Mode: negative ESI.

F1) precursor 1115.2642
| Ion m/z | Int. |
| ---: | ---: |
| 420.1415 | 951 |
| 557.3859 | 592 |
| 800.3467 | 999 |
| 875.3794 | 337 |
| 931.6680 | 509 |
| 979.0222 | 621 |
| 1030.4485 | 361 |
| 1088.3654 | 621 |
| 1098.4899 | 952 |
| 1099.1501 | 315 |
Tentative composition C54H51O26-. This ion alone may not settle the call. Much of the strong signal is not assigned to this ion. It comes off at 3440 s. Energy setting: 35.

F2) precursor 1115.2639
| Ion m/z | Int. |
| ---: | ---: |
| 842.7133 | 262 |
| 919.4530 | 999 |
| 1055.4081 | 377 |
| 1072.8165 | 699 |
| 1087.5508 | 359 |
Tentative composition C54H51O26-. This ion alone may not settle the call. Much of the strong signal is not assigned to this ion. It comes off at 3438 s. Energy setting: 35.

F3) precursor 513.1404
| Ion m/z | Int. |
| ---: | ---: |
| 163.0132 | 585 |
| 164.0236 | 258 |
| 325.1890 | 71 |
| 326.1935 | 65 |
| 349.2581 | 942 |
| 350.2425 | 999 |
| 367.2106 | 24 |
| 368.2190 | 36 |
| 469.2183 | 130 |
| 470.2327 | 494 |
The ion is C26H25O11-. This scan alone may not settle the call. Much of the strong signal is not assigned to this ion. It comes off at 3439 s. Energy setting: 35.

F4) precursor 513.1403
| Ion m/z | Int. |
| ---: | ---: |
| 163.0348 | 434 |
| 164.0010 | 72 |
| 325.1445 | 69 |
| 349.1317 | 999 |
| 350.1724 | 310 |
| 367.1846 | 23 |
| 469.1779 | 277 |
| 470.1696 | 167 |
The ion is C26H25O11-. This scan alone may not settle the call. Much of the strong signal is not assigned to this ion. It comes off at 3437 s. Energy setting: 35.

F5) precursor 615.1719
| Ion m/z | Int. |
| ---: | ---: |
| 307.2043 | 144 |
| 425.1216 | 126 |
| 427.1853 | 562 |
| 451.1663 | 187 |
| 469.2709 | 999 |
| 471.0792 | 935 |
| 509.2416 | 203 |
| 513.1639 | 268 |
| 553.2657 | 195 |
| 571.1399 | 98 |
The ion is C30H31O14-. This scan alone may not settle the call. Much of the strong signal is not assigned to this ion. It comes off at 3440 s. Energy setting: 35.

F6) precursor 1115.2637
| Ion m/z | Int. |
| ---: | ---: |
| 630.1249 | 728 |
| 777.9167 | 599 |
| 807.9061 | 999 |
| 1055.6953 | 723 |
Tentative composition C54H51O26-. This ion alone may not settle the call. Much of the strong signal is not assigned to this ion. It comes off at 3437 s. Energy setting: 35.

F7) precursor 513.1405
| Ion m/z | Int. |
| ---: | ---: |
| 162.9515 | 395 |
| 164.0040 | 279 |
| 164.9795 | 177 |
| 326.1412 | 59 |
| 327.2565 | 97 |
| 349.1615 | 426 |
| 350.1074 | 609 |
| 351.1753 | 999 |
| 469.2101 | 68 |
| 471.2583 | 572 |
The ion is C26H25O11-. This scan alone may not settle the call. Much of the strong signal is not assigned to this ion. It comes off at 3434 s. Energy setting: 35.

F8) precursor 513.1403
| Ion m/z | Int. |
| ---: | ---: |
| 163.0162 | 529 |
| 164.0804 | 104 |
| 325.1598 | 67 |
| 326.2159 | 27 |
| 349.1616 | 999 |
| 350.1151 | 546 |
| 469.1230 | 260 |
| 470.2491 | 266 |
The ion is C26H25O11-. This scan alone may not settle the call. Much of the strong signal is not assigned to this ion. It comes off at 3436 s. Energy setting: 35.

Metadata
Listed for the study as a whole: Petroselinum crispum, blank sample
Instrument: LTQ-FT (Thermo Fisher Scientific)
Sample: organism: Petroselinum crispum; cultivar: Paramount; treatment: greenhouse grown, 34S labeled; tissue: shoot
Study: LC-MS analysis of parsley
